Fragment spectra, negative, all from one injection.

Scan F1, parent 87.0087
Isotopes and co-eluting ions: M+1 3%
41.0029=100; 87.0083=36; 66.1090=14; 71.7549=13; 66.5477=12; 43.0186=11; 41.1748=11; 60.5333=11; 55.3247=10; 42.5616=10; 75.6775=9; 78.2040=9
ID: Composition C3H3O3-; not identified further. This scan alone may not settle the call. Eluted at 519 s. Energy setting: 35.
Fragment ions: 41.0029 = C2HO- (loss of CH2O2); 43.0186 = C2H3O- (loss of CO2); 87.0083 = C3H3O3- (precursor)

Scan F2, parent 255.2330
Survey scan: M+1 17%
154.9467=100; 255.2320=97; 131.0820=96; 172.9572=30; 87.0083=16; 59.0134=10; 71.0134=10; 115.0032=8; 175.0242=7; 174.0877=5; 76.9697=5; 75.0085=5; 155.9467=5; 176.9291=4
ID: Composition C16H31O2-; not identified further. This scan alone may not settle the call. Much of the strong signal is not assigned to this ion. Eluted at 524 s. Energy setting: 35.

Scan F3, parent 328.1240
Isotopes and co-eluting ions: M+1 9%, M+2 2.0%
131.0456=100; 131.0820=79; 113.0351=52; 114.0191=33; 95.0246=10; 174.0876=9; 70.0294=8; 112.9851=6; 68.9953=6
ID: By mass alone: 174.0876 C6H12N3O3-, 131.0820 C5H11N2O2-, 114.0191 C4H4NO3-, 113.0351 C4H5N2O2-, 95.0246 C4H3N2O-, 70.0294 C3H4NO-. No confident formula. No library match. Eluted at 522 s. Energy setting: 35.

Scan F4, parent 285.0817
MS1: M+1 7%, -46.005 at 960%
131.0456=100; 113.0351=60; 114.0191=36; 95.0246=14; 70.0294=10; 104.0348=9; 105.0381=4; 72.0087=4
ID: Best ion formula, uncertain: C10H13N4O6-. Eluted at 518 s. Energy setting: 35.
Fragment ions: 70.0294 = C3H4NO-; 72.0087 = C2H2NO2-; 95.0246 = C4H3N2O-; 104.0348 = C3H6NO3-; 113.0351 = C4H5N2O2-; 114.0191 = C4H4NO3-; 131.0456 = C4H7N2O3-

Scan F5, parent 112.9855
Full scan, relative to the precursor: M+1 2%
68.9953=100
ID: Tentatively Trifluoroacetic acid, O=C(O)C(F)(F)F or a related isomer (C2HF3O2, [M-H]-). Likely class: Carboxylic acids and derivatives. Eluted at 514 s. Energy setting: 35.
Ranked candidates for C2HF3O2 [M-H]-: 0.49 Trifluoroacetic acid, O=C(O)C(F)(F)F; 0.51 not listed
Fragment ions: 68.9953 = CF3- (loss of CO2)

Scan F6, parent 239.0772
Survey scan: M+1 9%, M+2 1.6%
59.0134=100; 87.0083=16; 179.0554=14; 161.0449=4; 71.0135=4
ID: [M+CH3COO]- of C6H12O6; probably myo-Inositol, OC1C(O)C(O)C(O)C(O)C1O or a near isomer. Eluted at 516 s. Energy setting: 35.
Ranked candidates for C6H12O6 [M+CH3COO]-: 0.71 myo-Inositol, OC1C(O)C(O)C(O)C(O)C1O; 0.29 not listed
Fragment ions: 59.0134 = C2H3O2-; 71.0135 = C3H3O2-; 87.0083 = C3H3O3-; 161.0449 = C6H9O5- (loss of C2H6O3); 179.0554 = C6H11O6- (loss of C2H4O2)

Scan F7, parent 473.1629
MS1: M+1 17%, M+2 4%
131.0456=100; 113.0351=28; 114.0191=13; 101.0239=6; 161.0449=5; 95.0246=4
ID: By mass alone: 161.0449 C6H9O5-, 114.0191 C4H4NO3-, 113.0351 C4H5N2O2-, 101.0239 C4H5O3-. No confident formula. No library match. Eluted at 519 s. Energy setting: 35.

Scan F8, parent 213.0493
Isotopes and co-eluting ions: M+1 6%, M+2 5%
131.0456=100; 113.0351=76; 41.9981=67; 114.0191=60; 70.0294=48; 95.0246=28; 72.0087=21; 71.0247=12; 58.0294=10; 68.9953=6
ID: C6H10N2NaO5-; most likely C5H10N2O3 as [M-H+HCOONa]-. No structure assigned. This ion alone may not settle the call. Eluted at 517 s. Energy setting: 35.
Fragment ions: 41.9981 = CNO-; 58.0294 = C2H4NO-; 68.9953 = CH2NaO2-; 70.0294 = C3H4NO-; 71.0247 = C2H3N2O-; 72.0087 = C2H2NO2-; 95.0246 = C4H3N2O-; 113.0351 = C4H5N2O2-; 114.0191 = C4H4NO3- (loss of C2H6NNaO2); 131.0456 = C4H7N2O3- (loss of C2H3NaO2)

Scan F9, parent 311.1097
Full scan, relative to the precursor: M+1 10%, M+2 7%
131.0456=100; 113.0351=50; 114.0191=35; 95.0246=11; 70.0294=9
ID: Precursor loses C6H12O6 to 131.0456. By mass alone: 114.0191 C4H4NO3-, 113.0351 C4H5N2O2-, 95.0246 C4H3N2O-, 70.0294 C3H4NO-. No confident formula. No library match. Eluted at 518 s. Energy setting: 35.

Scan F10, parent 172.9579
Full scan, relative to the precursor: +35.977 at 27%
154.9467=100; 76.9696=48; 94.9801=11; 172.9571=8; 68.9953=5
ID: Reads as inorganic or metal-containing ion. Eluted at 524 s. Energy setting: 35.

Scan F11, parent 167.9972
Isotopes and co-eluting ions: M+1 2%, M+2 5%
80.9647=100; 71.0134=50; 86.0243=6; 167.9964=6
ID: Likely cysteic acid, NC(CS(=O)(=O)O)C(=O)O (C3H7NO5S, [M-H]-). Eluted at 520 s. Energy setting: 35.
Ranked candidates for C3H7NO5S [M-H]-: 0.80 cysteic acid, NC(CS(=O)(=O)O)C(=O)O; 0.20 not listed
Fragment ions: 71.0134 = C3H3O2- (loss of H3NO3S); 80.9647 = HO3S- (loss of C3H5NO2); 86.0243 = C3H4NO2- (loss of H2O3S); 167.9964 = C3H6NO5S- (precursor)

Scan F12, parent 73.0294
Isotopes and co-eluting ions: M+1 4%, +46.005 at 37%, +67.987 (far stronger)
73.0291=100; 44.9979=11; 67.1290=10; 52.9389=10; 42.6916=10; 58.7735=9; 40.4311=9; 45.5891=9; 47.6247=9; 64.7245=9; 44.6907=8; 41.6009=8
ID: Composition C3H5O2-; not identified further. This scan alone may not settle the call. Eluted at 524 s. Energy setting: 35.

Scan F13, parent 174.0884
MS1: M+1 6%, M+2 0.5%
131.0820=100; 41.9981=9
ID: Likely Citrulline, NC(=O)NCCCC(N)C(=O)O (C6H13N3O3, [M-H]-). Eluted at 520 s. Energy setting: 35.
Ranked candidates for C6H13N3O3 [M-H]-: 0.85 Citrulline, NC(=O)NCCCC(N)C(=O)O; 0.15 not listed
Fragment ions: 41.9981 = CNO- cyanate; 131.0820 = C5H11N2O2- (loss of HNCO)

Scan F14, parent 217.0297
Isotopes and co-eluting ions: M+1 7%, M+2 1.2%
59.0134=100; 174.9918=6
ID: C5H12O7P-; most likely C5H13O7P as [M-H]-. No structure assigned. The selected precursor is its M+2 isotope peak. Eluted at 517 s. Energy setting: 35.

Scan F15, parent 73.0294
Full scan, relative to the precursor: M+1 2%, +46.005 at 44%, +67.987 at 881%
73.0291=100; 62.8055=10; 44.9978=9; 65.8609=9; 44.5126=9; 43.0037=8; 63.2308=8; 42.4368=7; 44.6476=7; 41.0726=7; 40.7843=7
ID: Composition C3H5O2-; not identified further. This scan alone may not settle the call. Eluted at 519 s. Energy setting: 35.

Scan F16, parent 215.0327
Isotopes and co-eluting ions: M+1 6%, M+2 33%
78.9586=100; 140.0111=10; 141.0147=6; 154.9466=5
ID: C5H12O7P-; most likely C5H13O7P as [M-H]-. No structure assigned. Eluted at 521 s. Energy setting: 35.
Ranked candidates for C5H13O7P [M-H]-: 0.44 2-C-Methylerythritol 4-phosphate, CC(O)(CO)C(O)COP(=O)(O)O; 0.10 2,3-dihydroxypropyl 2-hydroxyethyl hydrogen phosphate, O=P(O)(OCCO)OCC(O)CO; 0.05 [2-hydroxy-3-(2-hydroxyethoxy)propyl] dihydrogen phosphate, O=P(O)(O)OCC(O)COCCO; 0.41 not listed
Fragment ions: 78.9586 = O3P-

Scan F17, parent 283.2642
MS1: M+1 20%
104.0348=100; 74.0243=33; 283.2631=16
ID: Composition C18H35O2-; not identified further. Much of the strong signal is not assigned to this ion. Eluted at 516 s. Energy setting: 35.

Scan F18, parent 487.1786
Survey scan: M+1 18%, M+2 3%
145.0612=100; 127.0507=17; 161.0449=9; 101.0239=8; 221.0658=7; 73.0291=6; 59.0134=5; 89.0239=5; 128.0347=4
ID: Formula candidates: C17H31N2O14-, score 0.64. Assuming C17H31N2O14-: assigned ions: 221.0658 C8H13O7-, 161.0449 C6H9O5-, 145.0612 C5H9N2O3-, 128.0347 C5H6NO3-, 127.0507 C5H7N2O2-, 101.0239 C4H5O3-, 89.0239 C3H5O3-, 73.0291 C3H5O2-, 59.0134 C2H3O2-. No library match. Eluted at 514 s. Energy setting: 35.

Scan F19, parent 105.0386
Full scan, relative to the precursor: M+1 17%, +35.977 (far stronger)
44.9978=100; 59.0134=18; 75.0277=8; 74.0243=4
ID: C3H6NO3-; most likely C3H7NO3 as [M-H]-. No structure assigned. The selected precursor is its M+1 isotope peak. Eluted at 515 s. Energy setting: 35.

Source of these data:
Source: Homo sapiens
Acquired on: Thermo Orbitrap Fusion Lumos Tribrid
Material: bone marrow serum
Time: day 28 after CAR T infusion
Method: HILIC negative
Clinical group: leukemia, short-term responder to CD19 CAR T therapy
Treatment: CD19 CAR T cell therapy
Run details: outcome: Short term responders
Data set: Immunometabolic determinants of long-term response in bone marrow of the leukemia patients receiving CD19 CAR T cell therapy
